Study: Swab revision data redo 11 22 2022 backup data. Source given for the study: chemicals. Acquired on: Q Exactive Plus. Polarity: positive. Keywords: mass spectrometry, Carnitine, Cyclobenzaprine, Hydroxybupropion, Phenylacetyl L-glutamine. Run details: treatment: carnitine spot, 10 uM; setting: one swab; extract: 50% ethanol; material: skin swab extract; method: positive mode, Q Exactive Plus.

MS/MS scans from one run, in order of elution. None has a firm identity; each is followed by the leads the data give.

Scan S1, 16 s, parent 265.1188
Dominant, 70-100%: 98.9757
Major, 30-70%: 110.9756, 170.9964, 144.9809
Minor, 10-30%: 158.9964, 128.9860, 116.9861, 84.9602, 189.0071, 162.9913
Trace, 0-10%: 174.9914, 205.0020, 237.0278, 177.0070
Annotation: Likely calcium adduct ion: CaC7H21N4O4+.

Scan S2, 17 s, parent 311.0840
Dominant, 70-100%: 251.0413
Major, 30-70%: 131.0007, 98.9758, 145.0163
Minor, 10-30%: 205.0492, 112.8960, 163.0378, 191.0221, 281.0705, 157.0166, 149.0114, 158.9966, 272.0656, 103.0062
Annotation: Likely metal adduct ion.

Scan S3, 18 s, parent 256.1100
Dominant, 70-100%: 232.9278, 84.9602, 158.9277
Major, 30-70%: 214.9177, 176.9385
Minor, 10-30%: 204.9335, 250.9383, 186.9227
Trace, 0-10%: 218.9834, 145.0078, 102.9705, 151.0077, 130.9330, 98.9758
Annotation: Likely inorganic or metal-containing ion. This scan alone may not settle the call.

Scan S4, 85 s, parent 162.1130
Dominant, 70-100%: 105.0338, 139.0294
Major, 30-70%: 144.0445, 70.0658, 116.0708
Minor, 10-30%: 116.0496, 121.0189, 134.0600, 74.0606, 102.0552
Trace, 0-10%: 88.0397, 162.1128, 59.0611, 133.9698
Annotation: Best ion formula, uncertain: C7H16NO3+.

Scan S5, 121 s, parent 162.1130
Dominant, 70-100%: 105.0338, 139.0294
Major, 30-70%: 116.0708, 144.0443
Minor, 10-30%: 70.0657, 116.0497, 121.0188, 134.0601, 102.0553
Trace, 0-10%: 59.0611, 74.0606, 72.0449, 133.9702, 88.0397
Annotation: Best ion formula, uncertain: C7H16NO3+.

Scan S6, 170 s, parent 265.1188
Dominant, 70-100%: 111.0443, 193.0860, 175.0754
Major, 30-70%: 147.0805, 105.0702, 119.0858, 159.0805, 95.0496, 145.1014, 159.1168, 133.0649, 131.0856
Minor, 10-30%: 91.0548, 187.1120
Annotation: Likely Phenylacetylglutamine, NC(=O)CCC(NC(=O)Cc1ccccc1)C(=O)O (C13H16N2O4, [M+H]+). Likely class: Carboxylic acids and derivatives. This scan alone may not settle the call.
Assigned peaks: m/z 193.0860 C11H13O3+ (loss of C2H4N2O) | m/z 175.0754 C11H11O2+ (loss of C2H6N2O2) | m/z 159.1168 C12H15+ | m/z 159.0805 C11H11O+ | m/z 147.0805 C10H11O+ | m/z 145.1014 C11H13+ | m/z 133.0649 C9H9O+ | m/z 131.0856 C10H11+ | m/z 119.0858 C9H11+ | m/z 111.0443 C6H7O2+ | m/z 105.0702 C8H9+ | m/z 95.0496 C6H7O+ | m/z 91.0548 C7H7+ benzyl/tropylium
Ranked candidates for C13H16N2O4 [M+H]+: 72% Phenylacetylglutamine, NC(=O)CCC(NC(=O)Cc1ccccc1)C(=O)O | 28% something else

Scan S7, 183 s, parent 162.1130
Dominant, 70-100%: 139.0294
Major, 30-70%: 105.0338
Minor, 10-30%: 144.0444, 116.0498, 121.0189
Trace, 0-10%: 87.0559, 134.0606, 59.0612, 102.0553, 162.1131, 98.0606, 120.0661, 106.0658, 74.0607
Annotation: Best ion formula, uncertain: C7H16NO3+. Another ion of the same compound would help confirm this.

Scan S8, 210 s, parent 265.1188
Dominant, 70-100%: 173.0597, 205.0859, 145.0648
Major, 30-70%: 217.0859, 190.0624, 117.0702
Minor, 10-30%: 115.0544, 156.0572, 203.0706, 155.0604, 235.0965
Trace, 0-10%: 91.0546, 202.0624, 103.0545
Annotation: Likely formula C13H16N2O4 ([M+H]+, ion C13H17N2O4+).
Assigned peaks: m/z 205.0859 C12H13O3+ (loss of CH4N2O) | m/z 203.0706 C12H11O3+ (loss of CH6N2O) | m/z 190.0624 C11H10O3+• | m/z 173.0597 C11H9O2+ (loss of C2H8N2O2) | m/z 156.0572 C11H8O+• | m/z 155.0604 C10H7N2+ | m/z 145.0648 C10H9O+ | m/z 117.0702 C9H9+ | m/z 115.0544 C9H7+ | m/z 103.0545 C8H7+ | m/z 91.0546 C7H7+

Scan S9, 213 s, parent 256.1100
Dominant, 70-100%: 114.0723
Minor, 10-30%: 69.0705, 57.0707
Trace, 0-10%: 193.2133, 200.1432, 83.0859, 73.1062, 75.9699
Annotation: Fragments with one fitting formula: 69.0705 C5H9+, 57.0707 C4H9+. Formula: undetermined. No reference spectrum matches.

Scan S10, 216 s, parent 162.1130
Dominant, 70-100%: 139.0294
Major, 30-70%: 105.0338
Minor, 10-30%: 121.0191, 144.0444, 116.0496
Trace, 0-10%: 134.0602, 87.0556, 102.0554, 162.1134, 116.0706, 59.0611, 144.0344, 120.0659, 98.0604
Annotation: Best ion formula, uncertain: C7H16NO3+. This scan alone may not settle the call.

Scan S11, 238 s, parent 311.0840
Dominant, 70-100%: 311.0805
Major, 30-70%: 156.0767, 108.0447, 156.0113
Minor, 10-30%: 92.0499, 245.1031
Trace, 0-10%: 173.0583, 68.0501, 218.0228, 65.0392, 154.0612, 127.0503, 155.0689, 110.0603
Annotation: Likely Sulfadimethoxine, COc1cc(NS(=O)(=O)c2ccc(N)cc2)nc(OC)n1 (C12H14N4O4S, [M+H]+). Likely class: Benzene and substituted derivatives.
Assigned peaks: m/z 311.0805 C12H15N4O4S+ (precursor) | m/z 245.1031 C12H13N4O2+ (loss of H2O2S) | m/z 218.0228 C6H8N3O4S+ (loss of C6H7N) | m/z 173.0583 C9H7N3O+• | m/z 156.0767 C6H10N3O2+ | m/z 156.0113 C6H6NO2S+ | m/z 154.0612 C6H8N3O2+ | m/z 127.0503 C5H7N2O2+ | m/z 110.0603 C6H8NO+ | m/z 108.0447 C6H6NO+ | m/z 92.0499 C6H6N+ | m/z 68.0501 C4H6N+ | m/z 65.0392 C5H5+
Ranked candidates for C12H14N4O4S [M+H]+: 79% Sulfadimethoxine, COc1cc(NS(=O)(=O)c2ccc(N)cc2)nc(OC)n1 | 9% sulphamoprine, COc1cc(OC)nc(NS(=O)(=O)c2ccc(N)cc2)n1 | 5% Sulfadoxine, COc1ncnc(NS(=O)(=O)c2ccc(N)cc2)c1OC | 7% something else

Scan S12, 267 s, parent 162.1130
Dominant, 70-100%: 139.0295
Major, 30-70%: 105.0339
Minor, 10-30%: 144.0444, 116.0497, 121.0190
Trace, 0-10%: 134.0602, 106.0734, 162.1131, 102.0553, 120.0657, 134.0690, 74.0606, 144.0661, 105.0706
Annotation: Best ion formula, uncertain: C7H16NO3+. Another ion of the same compound would help confirm this.

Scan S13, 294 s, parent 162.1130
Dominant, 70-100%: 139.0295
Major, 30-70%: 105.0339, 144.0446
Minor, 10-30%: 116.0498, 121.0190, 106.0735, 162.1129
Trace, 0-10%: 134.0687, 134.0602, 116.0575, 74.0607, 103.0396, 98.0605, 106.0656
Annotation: Best ion formula, uncertain: C7H16NO3+. Another ion of the same compound would help confirm this.

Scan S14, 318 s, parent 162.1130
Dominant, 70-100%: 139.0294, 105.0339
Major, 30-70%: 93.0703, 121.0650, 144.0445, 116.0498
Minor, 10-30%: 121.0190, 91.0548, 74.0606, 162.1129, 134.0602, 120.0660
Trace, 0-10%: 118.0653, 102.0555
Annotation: Best ion formula, uncertain: C7H16NO3+. Another ion of the same compound would help confirm this.

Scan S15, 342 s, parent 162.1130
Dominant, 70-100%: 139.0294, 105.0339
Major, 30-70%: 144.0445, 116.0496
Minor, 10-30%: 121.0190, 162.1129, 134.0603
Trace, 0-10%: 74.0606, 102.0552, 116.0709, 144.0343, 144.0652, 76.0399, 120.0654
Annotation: Best ion formula, uncertain: C7H16NO3+. Another ion of the same compound would help confirm this.

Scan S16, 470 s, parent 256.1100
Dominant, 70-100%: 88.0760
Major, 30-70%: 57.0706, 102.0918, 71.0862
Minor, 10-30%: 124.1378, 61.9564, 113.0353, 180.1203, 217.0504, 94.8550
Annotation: Likely formula C13H18ClNO2 ([M+H]+, ion C13H19ClNO2+). This scan alone may not settle the call.
Assigned peaks: m/z 102.0918 C5H12NO+ | m/z 88.0760 C4H10NO+ | m/z 71.0862 C5H11+ | m/z 57.0706 C4H9+

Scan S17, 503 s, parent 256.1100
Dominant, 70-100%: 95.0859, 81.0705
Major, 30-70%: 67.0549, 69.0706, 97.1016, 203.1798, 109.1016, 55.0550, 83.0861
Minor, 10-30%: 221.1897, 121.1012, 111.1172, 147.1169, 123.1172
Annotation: Best ion formula, uncertain: C13H19ClNO2+. This spectrum alone may not be enough to confirm it.
Assigned peaks: m/z 147.1169 C11H15+ | m/z 123.1172 C9H15+ | m/z 121.1012 C9H13+ | m/z 111.1172 C8H15+ | m/z 109.1016 C8H13+ | m/z 97.1016 C7H13+ | m/z 95.0859 C7H11+ | m/z 83.0861 C6H11+ | m/z 81.0705 C6H9+ | m/z 69.0706 C5H9+ | m/z 67.0549 C5H7+ | m/z 55.0550 C4H7+

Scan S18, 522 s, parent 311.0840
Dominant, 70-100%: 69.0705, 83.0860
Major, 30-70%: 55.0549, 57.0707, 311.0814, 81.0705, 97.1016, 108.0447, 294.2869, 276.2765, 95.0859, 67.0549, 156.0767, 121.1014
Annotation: Fragments with one fitting formula: 97.1016 C7H13+, 95.0859 C7H11+, 83.0860 C6H11+, 81.0705 C6H9+, 69.0705 C5H9+, 67.0549 C5H7+, 57.0707 C4H9+, 55.0549 C4H7+. Formula: undetermined. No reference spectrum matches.

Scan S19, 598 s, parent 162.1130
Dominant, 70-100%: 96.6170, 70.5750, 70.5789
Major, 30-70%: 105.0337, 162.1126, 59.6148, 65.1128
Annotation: Best ion formula, uncertain: C7H16NO3+. This scan alone may not settle the call.

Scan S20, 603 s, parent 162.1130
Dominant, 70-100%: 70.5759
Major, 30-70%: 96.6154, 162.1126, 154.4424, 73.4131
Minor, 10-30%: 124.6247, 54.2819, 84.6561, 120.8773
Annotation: Best ion formula, uncertain: C7H16NO3+. This scan alone may not settle the call.

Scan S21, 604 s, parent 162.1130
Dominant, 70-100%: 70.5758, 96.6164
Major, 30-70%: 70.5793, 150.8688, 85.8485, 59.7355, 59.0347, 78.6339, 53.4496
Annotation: Best ion formula, uncertain: C7H16NO3+. This scan alone may not settle the call.

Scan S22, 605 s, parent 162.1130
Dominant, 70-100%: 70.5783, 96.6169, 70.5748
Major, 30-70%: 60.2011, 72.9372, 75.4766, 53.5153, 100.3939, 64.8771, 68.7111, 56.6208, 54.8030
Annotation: Best ion formula, uncertain: C7H16NO3+. This scan alone may not settle the call.

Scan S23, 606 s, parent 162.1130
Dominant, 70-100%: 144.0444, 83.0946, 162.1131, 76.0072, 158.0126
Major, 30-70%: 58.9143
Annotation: Best ion formula, uncertain: C7H16NO3+.

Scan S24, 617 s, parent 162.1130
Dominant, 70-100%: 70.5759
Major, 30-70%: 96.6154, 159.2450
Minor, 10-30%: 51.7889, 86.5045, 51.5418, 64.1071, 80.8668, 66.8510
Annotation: Best ion formula, uncertain: C7H16NO3+. This scan alone may not settle the call.

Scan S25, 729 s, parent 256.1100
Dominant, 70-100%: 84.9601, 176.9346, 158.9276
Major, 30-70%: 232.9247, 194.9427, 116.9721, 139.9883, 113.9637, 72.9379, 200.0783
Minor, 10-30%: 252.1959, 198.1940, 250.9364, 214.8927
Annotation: Best ion formula, uncertain: C13H19ClNO2+. This scan alone may not settle the call. Much of the strong signal is not assigned to this ion.

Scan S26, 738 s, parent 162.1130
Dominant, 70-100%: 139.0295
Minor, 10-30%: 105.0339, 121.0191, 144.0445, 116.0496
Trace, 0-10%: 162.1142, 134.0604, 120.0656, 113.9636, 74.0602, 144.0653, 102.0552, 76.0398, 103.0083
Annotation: Best ion formula, uncertain: C7H16NO3+. Another ion of the same compound would help confirm this.
